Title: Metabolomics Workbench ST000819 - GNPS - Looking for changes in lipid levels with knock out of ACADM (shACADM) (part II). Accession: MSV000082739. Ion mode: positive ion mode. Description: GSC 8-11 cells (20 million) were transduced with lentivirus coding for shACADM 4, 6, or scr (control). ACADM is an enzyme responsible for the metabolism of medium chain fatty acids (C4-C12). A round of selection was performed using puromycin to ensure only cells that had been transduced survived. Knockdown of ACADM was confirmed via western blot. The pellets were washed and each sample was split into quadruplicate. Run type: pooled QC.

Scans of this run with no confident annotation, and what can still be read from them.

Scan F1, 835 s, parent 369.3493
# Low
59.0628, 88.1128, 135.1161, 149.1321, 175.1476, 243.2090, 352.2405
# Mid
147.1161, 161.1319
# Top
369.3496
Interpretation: Ion formula probably C27H45+. Estimated probability 0.80.
Assigned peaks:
  135.1161: C10H15+
  147.1161: C11H15+
  149.1321: C11H17+
  161.1319: C12H17+
  175.1476: C13H19+ (C14H26 lost)
  243.2090: C18H27+ (C9H18 lost)
  369.3496: C27H45+ (precursor)

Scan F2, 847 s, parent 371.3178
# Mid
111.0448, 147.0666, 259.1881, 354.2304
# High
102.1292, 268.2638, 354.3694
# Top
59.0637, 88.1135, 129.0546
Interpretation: Fragments with one fitting formula: 111.0448 C6H7O2+.

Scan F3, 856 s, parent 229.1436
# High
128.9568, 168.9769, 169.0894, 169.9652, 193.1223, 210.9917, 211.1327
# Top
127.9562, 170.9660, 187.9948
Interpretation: Not annotated.

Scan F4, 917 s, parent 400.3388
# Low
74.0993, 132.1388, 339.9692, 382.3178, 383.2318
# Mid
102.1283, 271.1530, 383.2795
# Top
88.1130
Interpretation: Ion formula probably C23H46NO4+. Estimated probability 0.77.
Assigned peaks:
  88.1130: C5H14N+
  102.1283: C6H16N+
  132.1388: C7H18NO+

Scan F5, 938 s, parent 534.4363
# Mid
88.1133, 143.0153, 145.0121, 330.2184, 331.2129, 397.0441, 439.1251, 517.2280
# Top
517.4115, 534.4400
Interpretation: Mass differences fit NH3 to 517.4115. Ranked ion formulas (unconfirmed): C29H60NO7+ (score 0.17, explains 30%).

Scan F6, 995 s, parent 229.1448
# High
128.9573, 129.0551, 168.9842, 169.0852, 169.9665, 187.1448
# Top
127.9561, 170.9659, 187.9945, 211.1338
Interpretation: Fragments with one fitting formula: 129.0551 C6H9O3+.

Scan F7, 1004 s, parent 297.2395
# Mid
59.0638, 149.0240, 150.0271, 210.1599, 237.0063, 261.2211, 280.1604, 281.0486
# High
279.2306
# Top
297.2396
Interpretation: Mass differences fit H2O to 279.2306, 2 H2O to 261.2211. Ranked ion formulas (unconfirmed): C18H33O3+ (score 0.92, explains 55%). Top candidate: [M+H]+ of C18H32O3. If C18H33O3+: main product ions: 279.2306 C18H31O2+, 261.2211 C18H29O+.

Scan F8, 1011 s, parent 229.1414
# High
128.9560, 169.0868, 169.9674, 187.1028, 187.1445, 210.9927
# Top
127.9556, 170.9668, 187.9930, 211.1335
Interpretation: Not annotated.

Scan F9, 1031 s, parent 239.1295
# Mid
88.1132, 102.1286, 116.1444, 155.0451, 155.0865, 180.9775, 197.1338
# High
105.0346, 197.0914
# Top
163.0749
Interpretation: Fragments with one fitting formula: 102.1286 C6H16N+, 88.1132 C5H14N+.

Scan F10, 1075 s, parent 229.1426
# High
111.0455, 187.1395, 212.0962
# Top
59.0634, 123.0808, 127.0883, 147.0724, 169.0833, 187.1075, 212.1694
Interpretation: Ion formula probably C12H21O4+. This spectrum alone may not be enough to confirm it.

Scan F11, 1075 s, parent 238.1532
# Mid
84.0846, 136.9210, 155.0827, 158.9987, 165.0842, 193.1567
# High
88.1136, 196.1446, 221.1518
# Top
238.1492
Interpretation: Mass differences fit C2H2O to 196.1446.

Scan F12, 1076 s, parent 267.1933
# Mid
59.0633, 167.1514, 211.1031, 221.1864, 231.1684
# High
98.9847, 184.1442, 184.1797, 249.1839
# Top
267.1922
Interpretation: Mass differences fit H2O to 249.1839.

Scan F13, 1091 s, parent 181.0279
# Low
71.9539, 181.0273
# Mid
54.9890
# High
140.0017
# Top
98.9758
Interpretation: Likely calcium adduct ion: CaC6H9N2O2+. Estimated probability 0.89.
